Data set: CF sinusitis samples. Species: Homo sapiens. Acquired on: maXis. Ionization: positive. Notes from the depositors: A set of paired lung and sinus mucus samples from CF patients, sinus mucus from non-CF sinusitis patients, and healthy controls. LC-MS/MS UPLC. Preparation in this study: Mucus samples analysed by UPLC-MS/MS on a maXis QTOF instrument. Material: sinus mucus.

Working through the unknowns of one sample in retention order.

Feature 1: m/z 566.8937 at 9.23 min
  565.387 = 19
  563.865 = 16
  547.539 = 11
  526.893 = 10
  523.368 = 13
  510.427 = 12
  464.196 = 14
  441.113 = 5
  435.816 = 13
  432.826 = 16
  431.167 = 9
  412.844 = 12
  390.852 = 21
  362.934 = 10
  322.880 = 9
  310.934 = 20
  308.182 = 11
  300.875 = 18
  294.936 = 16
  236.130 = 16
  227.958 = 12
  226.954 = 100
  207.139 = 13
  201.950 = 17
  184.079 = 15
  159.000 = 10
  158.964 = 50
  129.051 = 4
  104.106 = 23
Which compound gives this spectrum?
Reads as inorganic or metal-containing ion. (p = 0.65)

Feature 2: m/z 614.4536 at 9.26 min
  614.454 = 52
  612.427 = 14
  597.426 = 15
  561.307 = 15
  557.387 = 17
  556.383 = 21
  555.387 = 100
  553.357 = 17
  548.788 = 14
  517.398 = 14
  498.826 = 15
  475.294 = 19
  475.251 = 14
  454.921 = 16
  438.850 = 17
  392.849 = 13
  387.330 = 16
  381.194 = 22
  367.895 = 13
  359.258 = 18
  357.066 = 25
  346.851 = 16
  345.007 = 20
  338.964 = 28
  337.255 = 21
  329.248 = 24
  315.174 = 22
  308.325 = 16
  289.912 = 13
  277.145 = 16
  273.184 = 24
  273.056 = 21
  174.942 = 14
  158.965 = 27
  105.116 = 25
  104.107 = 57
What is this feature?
Neutral losses: NH3 to 597.426.

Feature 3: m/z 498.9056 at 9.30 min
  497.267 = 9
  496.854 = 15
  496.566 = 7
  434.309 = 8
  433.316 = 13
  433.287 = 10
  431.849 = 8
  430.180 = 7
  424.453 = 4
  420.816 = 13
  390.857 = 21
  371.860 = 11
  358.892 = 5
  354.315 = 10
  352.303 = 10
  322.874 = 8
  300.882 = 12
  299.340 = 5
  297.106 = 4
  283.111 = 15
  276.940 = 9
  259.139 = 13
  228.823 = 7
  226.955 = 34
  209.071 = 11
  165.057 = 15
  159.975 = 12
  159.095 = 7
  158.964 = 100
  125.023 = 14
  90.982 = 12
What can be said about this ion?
Reads as inorganic or metal-containing ion. A better scan would help confirm this. (p = 0.76)

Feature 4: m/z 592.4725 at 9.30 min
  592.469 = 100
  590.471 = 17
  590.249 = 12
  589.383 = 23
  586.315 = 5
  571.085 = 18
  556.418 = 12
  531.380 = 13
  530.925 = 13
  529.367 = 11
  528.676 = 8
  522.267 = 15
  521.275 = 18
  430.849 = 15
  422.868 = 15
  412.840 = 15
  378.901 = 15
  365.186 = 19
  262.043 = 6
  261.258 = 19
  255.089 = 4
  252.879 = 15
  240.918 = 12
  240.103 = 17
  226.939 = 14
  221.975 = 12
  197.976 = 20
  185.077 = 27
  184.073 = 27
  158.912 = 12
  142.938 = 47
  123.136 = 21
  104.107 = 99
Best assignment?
Ion formula probably C32H67NO6P+. A better scan would help confirm this. Some main peaks are unassigned, so the spectrum may be mixed.

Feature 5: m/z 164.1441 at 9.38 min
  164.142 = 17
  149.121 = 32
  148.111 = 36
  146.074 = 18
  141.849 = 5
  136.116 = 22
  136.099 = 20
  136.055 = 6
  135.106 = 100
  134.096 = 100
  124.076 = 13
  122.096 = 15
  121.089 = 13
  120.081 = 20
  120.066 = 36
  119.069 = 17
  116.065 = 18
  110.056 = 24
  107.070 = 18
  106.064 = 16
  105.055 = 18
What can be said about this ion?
Likely formula C11H17N ([M+H]+, ion C11H18N+).

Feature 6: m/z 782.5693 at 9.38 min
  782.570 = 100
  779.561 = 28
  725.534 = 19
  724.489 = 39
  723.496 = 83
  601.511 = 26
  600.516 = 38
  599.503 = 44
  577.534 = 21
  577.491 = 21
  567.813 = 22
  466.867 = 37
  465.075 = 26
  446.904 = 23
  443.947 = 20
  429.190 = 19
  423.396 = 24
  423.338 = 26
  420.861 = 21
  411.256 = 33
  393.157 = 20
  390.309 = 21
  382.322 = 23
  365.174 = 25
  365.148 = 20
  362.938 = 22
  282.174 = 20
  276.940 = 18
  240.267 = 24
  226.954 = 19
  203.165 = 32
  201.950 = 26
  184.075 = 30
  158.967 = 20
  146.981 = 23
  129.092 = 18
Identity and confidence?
Ion formula probably C42H82NNaO8P+. A better scan would help confirm this. (p = 0.65).
Peaks:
- m/z 782.570 C42H82NNaO8P+ (precursor)
- m/z 724.489 C38H72NNaO8P+ loss of C4H10
- m/z 723.496 C39H73NaO8P+ loss of C3H9N
- m/z 599.503 C37H68NaO4+
- m/z 411.256 C26H35O4+
- m/z 203.165 C11H23O3+
- m/z 129.092 C7H13O2+

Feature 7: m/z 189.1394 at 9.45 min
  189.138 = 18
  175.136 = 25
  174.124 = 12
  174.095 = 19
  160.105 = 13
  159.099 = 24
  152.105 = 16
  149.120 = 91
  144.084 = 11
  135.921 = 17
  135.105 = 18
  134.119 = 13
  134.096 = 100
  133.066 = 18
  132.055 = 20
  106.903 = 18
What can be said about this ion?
Composition C12H17N2+; not identified further. A better scan would help confirm this.

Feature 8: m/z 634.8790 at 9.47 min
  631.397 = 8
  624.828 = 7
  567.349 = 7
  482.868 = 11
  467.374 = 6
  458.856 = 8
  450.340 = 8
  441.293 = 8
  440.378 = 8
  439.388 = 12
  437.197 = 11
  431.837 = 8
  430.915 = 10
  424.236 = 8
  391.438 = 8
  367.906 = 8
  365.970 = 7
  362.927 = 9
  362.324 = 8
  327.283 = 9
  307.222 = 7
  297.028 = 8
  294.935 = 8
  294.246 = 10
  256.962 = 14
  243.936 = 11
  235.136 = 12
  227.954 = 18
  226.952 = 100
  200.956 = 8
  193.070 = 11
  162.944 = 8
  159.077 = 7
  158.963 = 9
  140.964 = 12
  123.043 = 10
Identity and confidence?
Reads as inorganic or metal-containing ion. A better scan would help confirm this. (p = 0.78)

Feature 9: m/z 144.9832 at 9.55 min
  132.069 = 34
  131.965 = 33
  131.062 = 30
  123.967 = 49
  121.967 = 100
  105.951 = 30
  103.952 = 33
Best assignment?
Reads as inorganic or metal-containing ion. (p = 0.80)

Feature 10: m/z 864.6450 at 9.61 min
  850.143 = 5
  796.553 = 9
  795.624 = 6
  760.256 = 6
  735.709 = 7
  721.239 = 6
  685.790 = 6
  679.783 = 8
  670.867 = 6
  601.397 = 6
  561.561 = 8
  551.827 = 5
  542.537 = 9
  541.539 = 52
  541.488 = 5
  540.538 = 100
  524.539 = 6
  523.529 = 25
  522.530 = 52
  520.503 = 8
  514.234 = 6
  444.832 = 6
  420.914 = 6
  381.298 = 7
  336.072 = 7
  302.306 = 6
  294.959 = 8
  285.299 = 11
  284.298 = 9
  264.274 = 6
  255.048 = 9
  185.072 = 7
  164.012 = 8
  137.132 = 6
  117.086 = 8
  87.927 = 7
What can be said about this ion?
Likely formula C46H89NO13 ([M+H]+, ion C46H90NO13+). Likely class: Sphingolipids. (p = 0.80).
Peaks:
- m/z 795.624 C43H87O12+ loss of C3H3NO
- m/z 561.561 C38H73O2+
- m/z 541.488 C33H65O5+
- m/z 540.538 C34H70NO3+
- m/z 522.530 C34H68NO2+
- m/z 302.306 C18H40NO2+

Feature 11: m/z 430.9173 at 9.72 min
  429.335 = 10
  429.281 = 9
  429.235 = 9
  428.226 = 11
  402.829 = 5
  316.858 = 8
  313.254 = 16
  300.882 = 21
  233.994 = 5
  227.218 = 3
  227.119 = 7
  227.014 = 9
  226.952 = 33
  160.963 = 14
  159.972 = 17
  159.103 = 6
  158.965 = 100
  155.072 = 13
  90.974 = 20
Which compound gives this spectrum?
Reads as inorganic or metal-containing ion. A better scan would help confirm this. (p = 0.78)

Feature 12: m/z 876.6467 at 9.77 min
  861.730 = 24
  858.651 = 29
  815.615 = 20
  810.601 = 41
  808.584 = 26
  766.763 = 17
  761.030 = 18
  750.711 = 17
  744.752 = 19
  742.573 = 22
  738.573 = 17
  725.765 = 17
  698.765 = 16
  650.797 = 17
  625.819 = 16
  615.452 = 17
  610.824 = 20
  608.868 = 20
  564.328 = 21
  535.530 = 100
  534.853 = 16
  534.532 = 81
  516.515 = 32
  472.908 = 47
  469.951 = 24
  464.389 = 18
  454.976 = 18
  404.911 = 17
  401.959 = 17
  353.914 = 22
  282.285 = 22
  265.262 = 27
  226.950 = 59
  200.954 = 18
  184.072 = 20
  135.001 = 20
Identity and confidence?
Ion formula probably C47H90NO13+. Some main peaks are unassigned, so the spectrum may be mixed.

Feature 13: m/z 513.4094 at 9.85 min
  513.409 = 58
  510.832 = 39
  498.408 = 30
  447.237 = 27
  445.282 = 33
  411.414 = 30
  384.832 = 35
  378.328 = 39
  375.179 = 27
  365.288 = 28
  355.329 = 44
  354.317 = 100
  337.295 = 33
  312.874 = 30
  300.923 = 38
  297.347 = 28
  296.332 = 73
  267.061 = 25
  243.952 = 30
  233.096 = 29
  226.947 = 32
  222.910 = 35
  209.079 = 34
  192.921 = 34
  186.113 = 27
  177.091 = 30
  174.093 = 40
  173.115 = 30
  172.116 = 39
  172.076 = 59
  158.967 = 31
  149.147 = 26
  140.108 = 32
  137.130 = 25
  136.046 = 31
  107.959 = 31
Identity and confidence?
Candidate ion formulas, none certain: C32H53N2O3+ (score 0.11, explains 35%).

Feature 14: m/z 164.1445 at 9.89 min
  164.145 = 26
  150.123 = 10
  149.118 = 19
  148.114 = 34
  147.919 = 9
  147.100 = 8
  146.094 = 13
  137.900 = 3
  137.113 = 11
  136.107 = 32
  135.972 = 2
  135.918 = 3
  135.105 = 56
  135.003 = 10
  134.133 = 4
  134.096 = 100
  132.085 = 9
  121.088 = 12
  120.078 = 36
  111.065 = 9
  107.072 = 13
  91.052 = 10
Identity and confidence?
Composition C11H18N+; not identified further. A better scan would help confirm this.

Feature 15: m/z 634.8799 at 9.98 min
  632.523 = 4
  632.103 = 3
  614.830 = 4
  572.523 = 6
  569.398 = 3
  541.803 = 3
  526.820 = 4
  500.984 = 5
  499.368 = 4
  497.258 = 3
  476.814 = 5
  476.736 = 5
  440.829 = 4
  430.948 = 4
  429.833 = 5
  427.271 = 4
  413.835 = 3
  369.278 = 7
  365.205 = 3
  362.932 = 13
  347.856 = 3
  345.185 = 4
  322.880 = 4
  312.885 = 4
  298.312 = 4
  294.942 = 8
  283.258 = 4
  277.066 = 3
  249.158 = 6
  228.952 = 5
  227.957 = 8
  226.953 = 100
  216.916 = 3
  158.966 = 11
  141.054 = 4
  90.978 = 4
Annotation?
Reads as inorganic or metal-containing ion. (p = 0.65)

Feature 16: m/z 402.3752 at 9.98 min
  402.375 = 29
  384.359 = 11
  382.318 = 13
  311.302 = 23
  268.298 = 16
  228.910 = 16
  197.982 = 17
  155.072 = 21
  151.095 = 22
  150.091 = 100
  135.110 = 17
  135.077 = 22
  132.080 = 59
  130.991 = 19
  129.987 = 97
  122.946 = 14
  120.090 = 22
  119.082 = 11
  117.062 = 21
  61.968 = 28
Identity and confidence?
Ion formula probably C27H48NO+. A better scan would help confirm this. Some main peaks are unassigned, so the spectrum may be mixed.
